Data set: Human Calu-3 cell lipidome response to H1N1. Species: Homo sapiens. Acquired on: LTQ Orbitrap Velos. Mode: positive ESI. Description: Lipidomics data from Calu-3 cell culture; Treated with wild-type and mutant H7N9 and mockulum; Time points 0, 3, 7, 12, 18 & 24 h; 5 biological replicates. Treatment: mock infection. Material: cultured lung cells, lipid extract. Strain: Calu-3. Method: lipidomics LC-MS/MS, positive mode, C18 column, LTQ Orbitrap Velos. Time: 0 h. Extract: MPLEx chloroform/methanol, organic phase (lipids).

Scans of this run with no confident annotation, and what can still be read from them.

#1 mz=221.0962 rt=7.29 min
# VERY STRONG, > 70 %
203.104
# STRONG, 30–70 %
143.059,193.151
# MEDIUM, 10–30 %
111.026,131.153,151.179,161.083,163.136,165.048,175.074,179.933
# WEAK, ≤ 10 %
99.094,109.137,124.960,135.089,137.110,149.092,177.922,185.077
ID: Composition C16H13O+; not identified further. This scan alone may not settle the call. Some main peaks are unassigned, so the spectrum may be mixed.

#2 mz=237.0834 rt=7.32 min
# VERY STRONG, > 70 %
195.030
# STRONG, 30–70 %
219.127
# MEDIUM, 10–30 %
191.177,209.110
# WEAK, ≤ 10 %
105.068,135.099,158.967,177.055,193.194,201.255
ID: Probably not a sample metabolite as such: calcium adduct ion, CaC8H21O3S+. This scan alone may not settle the call.

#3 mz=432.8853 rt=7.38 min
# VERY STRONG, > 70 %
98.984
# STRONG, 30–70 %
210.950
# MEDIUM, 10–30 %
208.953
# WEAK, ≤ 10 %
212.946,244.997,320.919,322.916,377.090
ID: Reads as inorganic or metal-containing ion.

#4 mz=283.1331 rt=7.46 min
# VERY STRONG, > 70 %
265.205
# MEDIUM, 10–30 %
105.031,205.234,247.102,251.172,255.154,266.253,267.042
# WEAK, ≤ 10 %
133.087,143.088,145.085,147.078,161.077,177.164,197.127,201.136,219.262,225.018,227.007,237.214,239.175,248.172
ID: Composition C18H19O3+; not identified further. This scan alone may not settle the call. Some main peaks are unassigned, so the spectrum may be mixed.

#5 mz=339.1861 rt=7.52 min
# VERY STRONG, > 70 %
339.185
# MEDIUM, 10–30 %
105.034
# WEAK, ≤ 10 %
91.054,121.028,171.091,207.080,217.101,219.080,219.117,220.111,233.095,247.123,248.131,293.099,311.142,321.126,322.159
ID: Neutral losses: NH3 to 322.159. Low-mass fragments fit 91.054 C7H7+. Ranked ion formulas (unconfirmed): C16H27N4O2S+ (73% of fragment height). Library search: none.

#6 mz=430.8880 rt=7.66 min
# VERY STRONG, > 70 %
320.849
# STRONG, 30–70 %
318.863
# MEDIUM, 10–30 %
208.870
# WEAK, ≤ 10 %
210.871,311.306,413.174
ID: Reads as inorganic or metal-containing ion. This scan alone may not settle the call.

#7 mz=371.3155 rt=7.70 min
# VERY STRONG, > 70 %
195.036
# STRONG, 30–70 %
111.044 [C6H7O2+],129.055 [C6H9O3+]
# MEDIUM, 10–30 %
101.060 [C5H9O2+],105.034 [C7H5O+],116.968
# WEAK, ≤ 10 %
117.070,120.982,147.065 [C6H11O4+],171.100,205.102,216.021,268.263,268.950,285.008,310.996,329.007,353.044,355.070,361.963
ID: Composition C22H43O4+; not identified further.

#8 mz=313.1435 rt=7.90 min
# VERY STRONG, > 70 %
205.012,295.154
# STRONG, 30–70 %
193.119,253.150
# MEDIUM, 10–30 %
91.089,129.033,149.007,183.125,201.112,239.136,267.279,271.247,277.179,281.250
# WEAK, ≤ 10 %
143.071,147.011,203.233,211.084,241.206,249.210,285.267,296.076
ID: Composition C19H21O4+; not identified further. This scan alone may not settle the call. Some main peaks are unassigned, so the spectrum may be mixed.

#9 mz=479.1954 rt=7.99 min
# VERY STRONG, > 70 %
479.195 [C21H37O8P2+ (precursor)]
# STRONG, 30–70 %
369.182 [C19H30O5P+],423.133 [C17H29O8P2+],449.185 [C20H35O7P2+]
# MEDIUM, 10–30 %
163.052 [C6H12O3P+],179.046 [C6H12O4P+],181.026 [C5H10O5P+],193.062 [C7H14O4P+],313.119 [C15H22O5P+],393.122 [C16H27O7P2+]
# WEAK, ≤ 10 %
111.021 [C2H8O3P+],161.036 [C6H10O3P+],283.109 [C14H20O4P+],341.265,367.072 [C13H21O8P2+],447.169
ID: Best ion formula, uncertain: C21H37O8P2+.

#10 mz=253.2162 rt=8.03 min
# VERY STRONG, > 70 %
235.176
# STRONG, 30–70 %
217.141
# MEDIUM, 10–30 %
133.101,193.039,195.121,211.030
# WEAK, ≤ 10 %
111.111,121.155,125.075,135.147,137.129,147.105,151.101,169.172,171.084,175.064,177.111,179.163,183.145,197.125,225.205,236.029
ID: Best ion formula, uncertain: C16H29O2+. Some main peaks are unassigned, so the spectrum may be mixed.

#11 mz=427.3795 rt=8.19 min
# VERY STRONG, > 70 %
111.044 [C6H7O2+]
# STRONG, 30–70 %
101.060 [C5H9O2+],129.055 [C6H9O3+]
# MEDIUM, 10–30 %
409.228
# WEAK, ≤ 10 %
105.033,107.956,129.166,147.065 [C6H11O4+],172.794,174.068,226.974,260.062,269.212 [C16H29O3+],285.707,395.308,409.122
ID: Likely formula C26H50O4 ([M+H]+, ion C26H51O4+).
Structure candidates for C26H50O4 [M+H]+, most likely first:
bis(8-methylnonyl) hexanedioate, CC(C)CCCCCCCOC(=O)CCCCC(=O)OCCCCCCCC(C)C (21%)
didecyl hexanedioate, CCCCCCCCCCOC(=O)CCCCC(=O)OCCCCCCCCCC (8%)
bis(5-methyl-2-propan-2-ylhexyl) hexanedioate, CC(C)CCC(COC(=O)CCCCC(=O)OCC(CCC(C)C)C(C)C)C(C)C (3%)
none of these (68%)

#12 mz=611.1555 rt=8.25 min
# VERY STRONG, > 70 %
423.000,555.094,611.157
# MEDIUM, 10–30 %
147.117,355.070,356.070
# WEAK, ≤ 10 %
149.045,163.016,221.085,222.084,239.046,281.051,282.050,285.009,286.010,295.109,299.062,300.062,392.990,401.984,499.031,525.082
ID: Neutral losses: C4H8 to 555.094. Low-mass fragments fit 149.045 C5H9O5+, 147.117 C11H15+. No formula scored well. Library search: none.

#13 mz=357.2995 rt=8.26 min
# VERY STRONG, > 70 %
105.034 [C7H5O+],115.039 [C5H7O3+]
# STRONG, 30–70 %
247.169
# MEDIUM, 10–30 %
91.054 [C7H7+],105.070 [C8H9+],121.101 [C9H13+],135.117 [C10H15+],147.117 [C11H15+],149.132 [C11H17+],161.132 [C12H17+],163.148 [C12H19+],189.164 [C14H21+],195.137 [C12H19O2+],215.179,217.101,221.153,235.111,243.210 [C18H27+],249.185,261.184,275.200,287.007
ID: Best ion formula, uncertain: C21H41O4+.

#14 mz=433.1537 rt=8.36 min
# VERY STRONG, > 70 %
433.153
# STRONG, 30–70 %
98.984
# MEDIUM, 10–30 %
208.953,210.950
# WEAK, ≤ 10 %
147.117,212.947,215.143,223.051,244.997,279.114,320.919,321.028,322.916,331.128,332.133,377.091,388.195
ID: Neutral losses: C4H8 to 377.091. Low-mass fragments fit 147.117 C11H15+. No formula scored well. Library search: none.

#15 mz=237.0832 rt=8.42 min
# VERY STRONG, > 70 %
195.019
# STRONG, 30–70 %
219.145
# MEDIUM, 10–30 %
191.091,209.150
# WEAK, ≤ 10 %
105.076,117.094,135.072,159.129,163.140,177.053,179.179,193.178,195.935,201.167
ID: Probably not a sample metabolite as such: calcium adduct ion, CaC8H21O3S+. This scan alone may not settle the call.

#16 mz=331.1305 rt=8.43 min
# VERY STRONG, > 70 %
331.130 [C15H24O6P+ (precursor)]
# STRONG, 30–70 %
175.015 [C6H8O4P+]
# MEDIUM, 10–30 %
231.078 [C10H16O4P+],275.067 [C11H16O6P+]
# WEAK, ≤ 10 %
98.984 [H4O4P+],101.060 [C5H9O2+],181.026,211.130,227.046 [C10H12O4P+]
ID: Best ion formula, uncertain: C15H24O6P+.
Structure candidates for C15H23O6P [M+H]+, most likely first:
CCCCOP(=O)(OCC1(CO)COC1)Oc1ccccc1 (in silico) (15%)
none of these (85%)

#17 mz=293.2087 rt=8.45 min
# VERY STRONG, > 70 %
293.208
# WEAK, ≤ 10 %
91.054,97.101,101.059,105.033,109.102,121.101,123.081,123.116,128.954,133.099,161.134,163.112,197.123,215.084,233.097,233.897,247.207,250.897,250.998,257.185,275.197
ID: Best ion formula, uncertain: C16H30NaO3+. This ion alone may not settle the call.

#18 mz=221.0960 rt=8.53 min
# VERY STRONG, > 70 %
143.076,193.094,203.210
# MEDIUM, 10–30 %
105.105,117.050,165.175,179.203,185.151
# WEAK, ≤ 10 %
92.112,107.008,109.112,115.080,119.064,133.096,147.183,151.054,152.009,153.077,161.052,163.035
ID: Composition C16H13O+; not identified further. This scan alone may not settle the call. Some main peaks are unassigned, so the spectrum may be mixed.

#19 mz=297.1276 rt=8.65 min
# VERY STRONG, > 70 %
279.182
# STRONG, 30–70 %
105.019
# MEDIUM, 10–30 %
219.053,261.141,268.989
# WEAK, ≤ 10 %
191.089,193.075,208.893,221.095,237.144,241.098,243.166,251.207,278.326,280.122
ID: Composition C22H17O+; not identified further. This scan alone may not settle the call. Some main peaks are unassigned, so the spectrum may be mixed.

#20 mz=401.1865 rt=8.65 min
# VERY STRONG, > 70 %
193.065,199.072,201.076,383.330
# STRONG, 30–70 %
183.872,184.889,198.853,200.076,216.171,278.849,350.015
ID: Best ion formula, uncertain: C25H25N2O3+. This scan alone may not settle the call.

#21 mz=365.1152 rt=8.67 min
# VERY STRONG, > 70 %
365.114 [C23H18NaO3+ (precursor)]
# MEDIUM, 10–30 %
155.047 [C9H8NaO+],246.065 [C15H11NaO2+•]
# WEAK, ≤ 10 %
105.034 [C7H5O+],203.053,221.097 [C16H13O+],223.075 [C15H11O2+],245.059,247.073 [C15H12NaO2+],260.080 [C16H13NaO2+•],266.283,297.125,337.119 [C22H18NaO2+],347.104 [C23H16NaO2+]
ID: Best ion formula, uncertain: C23H18NaO3+. This ion alone may not settle the call.

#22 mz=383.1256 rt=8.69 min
# VERY STRONG, > 70 %
247.073 [C15H12NaO2+]
# WEAK, ≤ 10 %
105.034,327.080,365.151
ID: Likely formula C23H20O4 ([M+Na]+, ion C23H20NaO4+).
